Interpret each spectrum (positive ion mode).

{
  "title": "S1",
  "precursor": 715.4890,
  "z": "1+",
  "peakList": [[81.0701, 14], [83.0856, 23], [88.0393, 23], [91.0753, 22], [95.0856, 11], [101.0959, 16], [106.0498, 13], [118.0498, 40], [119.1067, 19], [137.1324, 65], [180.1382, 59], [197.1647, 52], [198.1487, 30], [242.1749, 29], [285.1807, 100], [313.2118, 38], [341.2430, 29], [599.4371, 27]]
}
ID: Small ions: 137.1324 C10H17+, 119.1067 C6H15O2+, 118.0498 C4H8NO3+, 106.0498 C3H8NO3+, 95.0856 C7H11+, 91.0753 C4H11O2+, 88.0393 C3H6NO2+, 83.0856 C6H11+, 81.0701 C6H9+. Ranked ion formulas (unconfirmed): C41H67N2O8+, score 0.20. tR 5.1 min.

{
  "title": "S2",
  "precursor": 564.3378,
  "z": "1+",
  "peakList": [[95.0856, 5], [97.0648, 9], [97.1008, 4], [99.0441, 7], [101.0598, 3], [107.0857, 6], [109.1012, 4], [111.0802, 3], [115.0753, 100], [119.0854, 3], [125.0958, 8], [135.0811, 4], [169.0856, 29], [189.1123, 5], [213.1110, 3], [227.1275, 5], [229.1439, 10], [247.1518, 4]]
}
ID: Best ion formula, uncertain: C27H50NO11+. This scan alone may not settle the call. Confidence 0.63. tR 5.1 min.
Assigned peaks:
229.1439 C12H21O4+
227.1275 C12H19O4+
189.1123 C9H17O4+
169.0856 C9H13O3+
125.0958 C8H13O+
115.0753 C6H11O2+
107.0857 C8H11+
99.0441 C5H7O2+
97.0648 C6H9O+
95.0856 C7H11+

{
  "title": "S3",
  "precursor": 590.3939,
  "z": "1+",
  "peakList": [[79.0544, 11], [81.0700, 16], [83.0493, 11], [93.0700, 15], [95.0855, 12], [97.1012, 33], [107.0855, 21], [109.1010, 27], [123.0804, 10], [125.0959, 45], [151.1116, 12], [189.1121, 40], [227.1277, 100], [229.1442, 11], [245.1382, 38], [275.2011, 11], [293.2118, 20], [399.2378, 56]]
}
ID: Small ions: 123.0804 C8H11O+, 109.1010 C8H13+, 107.0855 C8H11+, 97.1012 C7H13+, 95.0855 C7H11+, 93.0700 C7H9+, 83.0493 C5H7O+, 81.0700 C6H9+, 79.0544 C6H7+. tR 5.2 min.

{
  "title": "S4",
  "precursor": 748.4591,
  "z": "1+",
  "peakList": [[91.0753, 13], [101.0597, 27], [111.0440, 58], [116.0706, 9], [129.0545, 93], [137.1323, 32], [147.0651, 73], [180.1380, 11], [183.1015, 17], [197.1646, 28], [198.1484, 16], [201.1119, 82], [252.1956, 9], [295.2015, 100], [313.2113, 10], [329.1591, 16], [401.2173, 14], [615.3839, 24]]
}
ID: Small ions: 137.1323 C10H17+, 129.0545 C6H9O3+, 116.0706 C5H10NO2+, 111.0440 C6H7O2+, 101.0597 C5H9O2+, 91.0753 C4H11O2+. tR 5.1 min.

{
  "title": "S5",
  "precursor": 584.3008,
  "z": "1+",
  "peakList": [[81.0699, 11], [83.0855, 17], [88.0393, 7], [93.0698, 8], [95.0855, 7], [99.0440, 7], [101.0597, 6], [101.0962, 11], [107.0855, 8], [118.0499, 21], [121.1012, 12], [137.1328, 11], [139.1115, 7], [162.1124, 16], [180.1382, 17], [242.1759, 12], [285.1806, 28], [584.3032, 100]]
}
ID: Small ions: 162.1124 C7H16NO3+, 137.1328 C10H17+, 121.1012 C9H13+, 118.0499 C4H8NO3+, 107.0855 C8H11+, 101.0962 C6H13O+, 101.0597 C5H9O2+, 99.0440 C5H7O2+, 95.0855 C7H11+, 93.0698 C7H9+, 88.0393 C3H6NO2+, 83.0855 C6H11+, 81.0699 C6H9+. tR 5.0 min.

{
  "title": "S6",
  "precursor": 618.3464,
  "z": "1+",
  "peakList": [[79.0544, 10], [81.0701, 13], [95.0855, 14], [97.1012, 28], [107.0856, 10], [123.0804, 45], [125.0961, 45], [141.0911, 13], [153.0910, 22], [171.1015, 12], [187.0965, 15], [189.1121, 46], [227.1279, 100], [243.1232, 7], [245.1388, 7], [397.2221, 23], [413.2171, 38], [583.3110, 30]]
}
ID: Neutral losses: H2O + NH3 to 583.3110. Small ions: 171.1015 C9H15O3+, 141.0911 C8H13O2+, 125.0961 C8H13O+, 123.0804 C8H11O+, 107.0856 C8H11+, 97.1012 C7H13+, 95.0855 C7H11+, 81.0701 C6H9+, 79.0544 C6H7+. Ranked ion formulas (unconfirmed): C30H52NO12+, score 0.21. tR 5.1 min.

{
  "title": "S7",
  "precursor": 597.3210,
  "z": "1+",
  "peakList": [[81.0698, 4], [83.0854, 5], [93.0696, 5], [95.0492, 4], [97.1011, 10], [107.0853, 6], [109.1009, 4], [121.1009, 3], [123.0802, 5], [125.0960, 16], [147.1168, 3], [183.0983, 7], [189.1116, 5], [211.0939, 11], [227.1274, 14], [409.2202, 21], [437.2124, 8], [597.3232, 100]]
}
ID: Best ion formula, uncertain: C29H50NaO11+. tR 5.1 min.
Assigned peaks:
597.3232 C29H50NaO11+ (precursor)
437.2124 C21H34NaO8+
227.1274 C12H19O4+
211.0939 C9H16NaO4+
189.1116 C9H17O4+
183.0983 C8H16NaO3+
147.1168 C11H15+
125.0960 C8H13O+
123.0802 C8H11O+
121.1009 C9H13+
109.1009 C8H13+
107.0853 C8H11+
97.1011 C7H13+
95.0492 C6H7O+
93.0696 C7H9+
83.0854 C6H11+
81.0698 C6H9+

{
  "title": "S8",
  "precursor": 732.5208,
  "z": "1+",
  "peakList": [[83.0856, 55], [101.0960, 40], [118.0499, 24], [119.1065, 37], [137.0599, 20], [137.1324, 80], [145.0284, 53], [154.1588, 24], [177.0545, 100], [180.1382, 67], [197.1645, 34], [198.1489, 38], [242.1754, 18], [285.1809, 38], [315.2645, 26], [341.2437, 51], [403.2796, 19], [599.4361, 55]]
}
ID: Small ions: 154.1588 C10H20N+, 137.1324 C10H17+, 119.1065 C6H15O2+, 118.0499 C4H8NO3+, 101.0960 C6H13O+, 83.0856 C6H11+. tR 5.2 min.

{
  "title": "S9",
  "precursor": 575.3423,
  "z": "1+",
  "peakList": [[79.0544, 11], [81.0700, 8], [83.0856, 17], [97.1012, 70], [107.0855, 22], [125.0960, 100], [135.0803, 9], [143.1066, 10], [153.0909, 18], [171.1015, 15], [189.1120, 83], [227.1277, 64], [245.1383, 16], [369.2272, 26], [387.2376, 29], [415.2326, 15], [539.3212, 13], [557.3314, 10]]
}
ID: Best ion formula, uncertain: C29H51O11+. tR 5.1 min.
Assigned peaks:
557.3314 C29H49O10+ loss of H2O
539.3212 C29H47O9+ loss of 2 H2O
415.2326 C21H35O8+
387.2376 C20H35O7+
369.2272 C20H33O6+
245.1383 C12H21O5+
227.1277 C12H19O4+
189.1120 C9H17O4+
171.1015 C9H15O3+
153.0909 C9H13O2+
143.1066 C8H15O2+
135.0803 C9H11O+
125.0960 C8H13O+
107.0855 C8H11+
97.1012 C7H13+
83.0856 C6H11+
81.0700 C6H9+
79.0544 C6H7+

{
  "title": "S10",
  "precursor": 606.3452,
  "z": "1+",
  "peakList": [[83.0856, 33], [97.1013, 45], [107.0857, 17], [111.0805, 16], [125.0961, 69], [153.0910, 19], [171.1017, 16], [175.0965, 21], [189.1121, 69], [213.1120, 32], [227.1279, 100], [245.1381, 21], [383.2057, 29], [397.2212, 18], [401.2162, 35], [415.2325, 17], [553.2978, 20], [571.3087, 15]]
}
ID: Best ion formula, uncertain: C29H52NO12+. tR 5.1 min.
Assigned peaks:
571.3087 C29H47O11+ loss of H2O + NH3
553.2978 C29H45O10+ loss of 2 H2O + NH3
415.2325 C21H35O8+
401.2162 C20H33O8+
397.2212 C21H33O7+
383.2057 C20H31O7+
245.1381 C12H21O5+
227.1279 C12H19O4+
213.1120 C11H17O4+
189.1121 C9H17O4+
175.0965 C8H15O4+
171.1017 C9H15O3+
153.0910 C9H13O2+
125.0961 C8H13O+
111.0805 C7H11O+
107.0857 C8H11+
97.1013 C7H13+
83.0856 C6H11+

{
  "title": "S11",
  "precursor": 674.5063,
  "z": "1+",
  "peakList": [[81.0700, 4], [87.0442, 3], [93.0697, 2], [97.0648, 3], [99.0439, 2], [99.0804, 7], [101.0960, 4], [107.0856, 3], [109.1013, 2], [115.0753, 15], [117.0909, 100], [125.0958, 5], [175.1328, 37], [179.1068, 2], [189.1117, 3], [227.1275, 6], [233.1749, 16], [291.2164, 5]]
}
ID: Tentatively PPG (11), CC(O)COC(C)COC(C)COC(C)COC(C)COC(C)COC(C)COC(C)COC(C)COC(C)COC(C)CO (C33H68O12, [M+NH4]+). Likely class: Organooxygen compounds. Confidence 0.69. tR 5.2 min.
Assigned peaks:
291.2164 C15H31O5+
233.1749 C12H25O4+
227.1275 C12H19O4+
175.1328 C9H19O3+
125.0958 C8H13O+
117.0909 C6H13O2+
115.0753 C6H11O2+
99.0804 C6H11O+
Candidates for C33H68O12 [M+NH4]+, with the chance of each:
PPG (11), CC(O)COC(C)COC(C)COC(C)COC(C)COC(C)COC(C)COC(C)COC(C)COC(C)COC(C)CO: 69%
other: 31%

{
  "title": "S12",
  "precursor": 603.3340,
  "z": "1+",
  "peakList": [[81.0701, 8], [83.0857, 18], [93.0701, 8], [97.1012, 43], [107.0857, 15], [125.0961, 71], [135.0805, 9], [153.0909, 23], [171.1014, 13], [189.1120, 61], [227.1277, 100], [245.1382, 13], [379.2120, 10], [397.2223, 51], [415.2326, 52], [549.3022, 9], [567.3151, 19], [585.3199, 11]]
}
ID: Best ion formula, uncertain: C30H51O12+. tR 5.2 min.
Assigned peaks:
567.3151 C30H47O10+ loss of 2 H2O
415.2326 C21H35O8+
397.2223 C21H33O7+
379.2120 C21H31O6+
245.1382 C12H21O5+
227.1277 C12H19O4+
189.1120 C9H17O4+
171.1014 C9H15O3+
153.0909 C9H13O2+
135.0805 C9H11O+
125.0961 C8H13O+
107.0857 C8H11+
97.1012 C7H13+
93.0701 C7H9+
83.0857 C6H11+
81.0701 C6H9+

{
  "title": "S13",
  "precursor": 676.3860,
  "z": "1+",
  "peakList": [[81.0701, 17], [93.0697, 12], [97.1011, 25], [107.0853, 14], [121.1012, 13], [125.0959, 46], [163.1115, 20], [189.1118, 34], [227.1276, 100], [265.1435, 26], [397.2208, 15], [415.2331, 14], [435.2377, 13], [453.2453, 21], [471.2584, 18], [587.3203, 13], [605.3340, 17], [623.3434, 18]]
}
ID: Small ions: 121.1012 C9H13+, 107.0853 C8H11+, 97.1011 C7H13+, 93.0697 C7H9+, 81.0701 C6H9+. tR 5.1 min.

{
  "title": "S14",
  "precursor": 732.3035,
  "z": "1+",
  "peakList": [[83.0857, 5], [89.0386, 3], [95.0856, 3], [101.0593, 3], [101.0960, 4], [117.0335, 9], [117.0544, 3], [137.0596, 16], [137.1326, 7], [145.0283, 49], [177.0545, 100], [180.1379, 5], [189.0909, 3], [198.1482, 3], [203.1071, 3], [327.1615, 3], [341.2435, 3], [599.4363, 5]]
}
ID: Tentatively COc1cc(C=CC(=O)OCC(Cc2ccc(O)c(OC)c2)C(COC(=O)C=Cc2ccc(O)c(OC)c2)Cc2ccc(O)c(OC)c2)ccc1O (C40H42O12, [M+NH4]+). Likely class: Dibenzylbutane lignans. Confidence 0.62. tR 5.3 min.
Assigned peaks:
180.1379 C11H18NO+
177.0545 C10H9O3+
145.0283 C9H5O2+
137.1326 C10H17+
137.0596 C8H9O2+
117.0335 C8H5O+
101.0960 C6H13O+
83.0857 C6H11+
Candidates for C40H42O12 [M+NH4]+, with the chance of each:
COc1cc(C=CC(=O)OCC(Cc2ccc(O)c(OC)c2)C(COC(=O)C=Cc2ccc(O)c(OC)c2)Cc2ccc(O)c(OC)c2)ccc1O: 62%
COc1ccc(C=CC(=O)OCC(Cc2ccc(O)c(OC)c2)C(COC(=O)C=Cc2ccc(O)c(OC)c2)Cc2ccc(O)c(OC)c2)cc1O: 7%
other: 31%

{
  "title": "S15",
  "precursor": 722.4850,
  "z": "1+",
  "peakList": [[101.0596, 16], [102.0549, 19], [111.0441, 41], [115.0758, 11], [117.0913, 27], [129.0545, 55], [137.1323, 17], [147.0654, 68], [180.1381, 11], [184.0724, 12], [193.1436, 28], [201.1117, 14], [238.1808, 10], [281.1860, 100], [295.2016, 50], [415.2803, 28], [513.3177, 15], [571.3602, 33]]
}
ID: Small ions: 137.1323 C10H17+, 117.0913 C6H13O2+, 115.0758 C6H11O2+, 111.0441 C6H7O2+, 102.0549 C4H8NO2+. tR 5.1 min.

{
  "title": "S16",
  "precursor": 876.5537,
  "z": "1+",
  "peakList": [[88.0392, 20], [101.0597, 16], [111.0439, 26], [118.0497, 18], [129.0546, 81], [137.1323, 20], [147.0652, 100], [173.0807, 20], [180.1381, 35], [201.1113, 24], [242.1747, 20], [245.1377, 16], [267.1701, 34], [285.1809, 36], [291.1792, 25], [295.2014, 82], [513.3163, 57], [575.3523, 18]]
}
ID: Small ions: 137.1323 C10H17+, 129.0546 C6H9O3+, 118.0497 C4H8NO3+, 111.0439 C6H7O2+, 101.0597 C5H9O2+, 88.0392 C3H6NO2+. tR 5.3 min.

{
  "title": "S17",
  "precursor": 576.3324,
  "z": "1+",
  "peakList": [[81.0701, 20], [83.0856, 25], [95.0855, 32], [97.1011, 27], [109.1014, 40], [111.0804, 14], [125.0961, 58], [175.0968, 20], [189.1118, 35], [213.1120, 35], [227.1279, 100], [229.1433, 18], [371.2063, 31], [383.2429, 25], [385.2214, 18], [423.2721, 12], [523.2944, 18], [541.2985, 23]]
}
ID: Small ions: 125.0961 C8H13O+, 111.0804 C7H11O+, 109.1014 C8H13+, 97.1011 C7H13+, 95.0855 C7H11+, 83.0856 C6H11+, 81.0701 C6H9+. tR 5.2 min.

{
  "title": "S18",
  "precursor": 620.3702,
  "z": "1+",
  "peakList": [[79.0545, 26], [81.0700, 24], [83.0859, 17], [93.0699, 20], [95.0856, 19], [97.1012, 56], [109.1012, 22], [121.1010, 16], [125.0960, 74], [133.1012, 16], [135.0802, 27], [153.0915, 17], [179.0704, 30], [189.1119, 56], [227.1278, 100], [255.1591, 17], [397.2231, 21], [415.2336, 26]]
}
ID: Small ions: 153.0915 C9H13O2+, 133.1012 C10H13+, 121.1010 C9H13+, 109.1012 C8H13+, 97.1012 C7H13+, 95.0856 C7H11+, 93.0699 C7H9+, 83.0859 C6H11+, 81.0700 C6H9+, 79.0545 C6H7+. Ranked ion formulas (unconfirmed): C34H55NO7P+, score 0.47. tR 5.3 min.

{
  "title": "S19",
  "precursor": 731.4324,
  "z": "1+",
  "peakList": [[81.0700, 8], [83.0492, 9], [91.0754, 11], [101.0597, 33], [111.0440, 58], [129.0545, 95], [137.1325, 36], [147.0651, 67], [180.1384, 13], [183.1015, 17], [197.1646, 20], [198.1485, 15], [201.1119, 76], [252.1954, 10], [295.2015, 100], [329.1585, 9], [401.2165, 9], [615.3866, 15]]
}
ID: Best ion formula, uncertain: C36H63N2O13+. Confidence 0.51. tR 5.2 min.
Assigned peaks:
615.3866 C31H55N2O10+
401.2165 C20H33O8+
329.1585 C16H25O7+
295.2015 C16H27N2O3+
252.1954 C15H26NO2+
201.1119 C10H17O4+
198.1485 C11H20NO2+
197.1646 C11H21N2O+
183.1015 C10H15O3+
180.1384 C11H18NO+
147.0651 C6H11O4+
137.1325 C10H17+
129.0545 C6H9O3+
111.0440 C6H7O2+
101.0597 C5H9O2+
91.0754 C4H11O2+
83.0492 C5H7O+
81.0700 C6H9+

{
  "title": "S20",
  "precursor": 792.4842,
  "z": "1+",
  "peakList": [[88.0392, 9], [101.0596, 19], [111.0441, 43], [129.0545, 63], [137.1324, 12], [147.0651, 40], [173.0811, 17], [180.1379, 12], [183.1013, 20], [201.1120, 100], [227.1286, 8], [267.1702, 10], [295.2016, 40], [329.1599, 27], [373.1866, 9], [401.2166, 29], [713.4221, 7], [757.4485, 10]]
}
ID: Small ions: 137.1324 C10H17+, 129.0545 C6H9O3+, 111.0441 C6H7O2+, 101.0596 C5H9O2+, 88.0392 C3H6NO2+. tR 5.3 min.

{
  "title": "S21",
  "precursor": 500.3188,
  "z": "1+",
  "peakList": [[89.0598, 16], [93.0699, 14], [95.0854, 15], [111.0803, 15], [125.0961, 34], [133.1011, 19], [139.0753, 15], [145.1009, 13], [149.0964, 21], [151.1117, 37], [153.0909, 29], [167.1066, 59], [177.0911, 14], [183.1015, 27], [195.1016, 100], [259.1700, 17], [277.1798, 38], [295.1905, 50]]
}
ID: Best ion formula, uncertain: C26H46NO8+. This scan alone may not settle the call. Confidence 0.76. tR 5.2 min.
Assigned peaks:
295.1905 C17H27O4+
277.1798 C17H25O3+
259.1700 C17H23O2+
195.1016 C11H15O3+
183.1015 C10H15O3+
177.0911 C11H13O2+
167.1066 C10H15O2+
153.0909 C9H13O2+
151.1117 C10H15O+
149.0964 C10H13O+
145.1009 C11H13+
139.0753 C8H11O2+
133.1011 C10H13+
125.0961 C8H13O+
111.0803 C7H11O+
95.0854 C7H11+
93.0699 C7H9+
89.0598 C4H9O2+

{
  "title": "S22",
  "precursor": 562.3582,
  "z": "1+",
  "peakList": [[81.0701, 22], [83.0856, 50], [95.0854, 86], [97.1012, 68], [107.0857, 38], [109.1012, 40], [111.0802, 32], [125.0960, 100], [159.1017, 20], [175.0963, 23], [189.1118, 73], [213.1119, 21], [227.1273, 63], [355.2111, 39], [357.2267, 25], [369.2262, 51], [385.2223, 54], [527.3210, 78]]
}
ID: Best ion formula, uncertain: C28H52NO10+. tR 5.3 min.
Assigned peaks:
527.3210 C28H47O9+ loss of H2O + NH3
385.2223 C20H33O7+
369.2262 C20H33O6+
357.2267 C19H33O6+
355.2111 C19H31O6+
227.1273 C12H19O4+
213.1119 C11H17O4+
189.1118 C9H17O4+
175.0963 C8H15O4+
159.1017 C8H15O3+
125.0960 C8H13O+
111.0802 C7H11O+
109.1012 C8H13+
107.0857 C8H11+
97.1012 C7H13+
95.0854 C7H11+
83.0856 C6H11+
81.0701 C6H9+

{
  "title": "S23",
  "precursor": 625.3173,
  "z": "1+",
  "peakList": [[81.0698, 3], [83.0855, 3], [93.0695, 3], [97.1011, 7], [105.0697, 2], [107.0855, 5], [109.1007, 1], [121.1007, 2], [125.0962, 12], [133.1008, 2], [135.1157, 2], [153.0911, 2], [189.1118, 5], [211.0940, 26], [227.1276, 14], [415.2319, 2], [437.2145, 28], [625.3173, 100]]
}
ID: Best ion formula, uncertain: C30H50NaO12+. tR 5.2 min.
Assigned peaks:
625.3173 C30H50NaO12+ (precursor)
437.2145 C21H34NaO8+
227.1276 C12H19O4+
211.0940 C9H16NaO4+
189.1118 C9H17O4+
153.0911 C9H13O2+
133.1008 C10H13+
125.0962 C8H13O+
121.1007 C9H13+
109.1007 C8H13+
107.0855 C8H11+
105.0697 C8H9+
97.1011 C7H13+
93.0695 C7H9+
83.0855 C6H11+
81.0698 C6H9+

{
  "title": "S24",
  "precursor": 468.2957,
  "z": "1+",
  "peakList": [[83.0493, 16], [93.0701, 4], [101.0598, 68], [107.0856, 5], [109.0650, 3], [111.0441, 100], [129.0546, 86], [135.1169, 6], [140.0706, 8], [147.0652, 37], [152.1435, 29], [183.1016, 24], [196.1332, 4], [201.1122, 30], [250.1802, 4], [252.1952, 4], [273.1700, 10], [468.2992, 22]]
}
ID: Best ion formula, uncertain: C25H42NO7+. Another ion of the same compound would help confirm this. Confidence 0.72. tR 5.1 min.
Assigned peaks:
468.2992 C25H42NO7+ (precursor)
273.1700 C14H25O5+
201.1122 C10H17O4+
183.1016 C10H15O3+
152.1435 C10H18N+
147.0652 C6H11O4+
140.0706 C7H10NO2+
135.1169 C10H15+
129.0546 C6H9O3+
111.0441 C6H7O2+
107.0856 C8H11+
101.0598 C5H9O2+
83.0493 C5H7O+

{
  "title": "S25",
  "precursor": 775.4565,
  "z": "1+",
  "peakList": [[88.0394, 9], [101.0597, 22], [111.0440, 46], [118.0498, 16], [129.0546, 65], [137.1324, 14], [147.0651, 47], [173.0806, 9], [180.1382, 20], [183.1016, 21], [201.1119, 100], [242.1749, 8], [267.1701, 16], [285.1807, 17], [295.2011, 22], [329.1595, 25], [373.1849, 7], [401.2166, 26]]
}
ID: Small ions: 137.1324 C10H17+, 129.0546 C6H9O3+, 118.0498 C4H8NO3+, 111.0440 C6H7O2+, 101.0597 C5H9O2+, 88.0394 C3H6NO2+. tR 5.2 min.

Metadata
Source given for the study: Homo sapiens
MS platform: Q Exactive
Sample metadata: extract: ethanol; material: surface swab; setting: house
Study: Homechem LCMS data
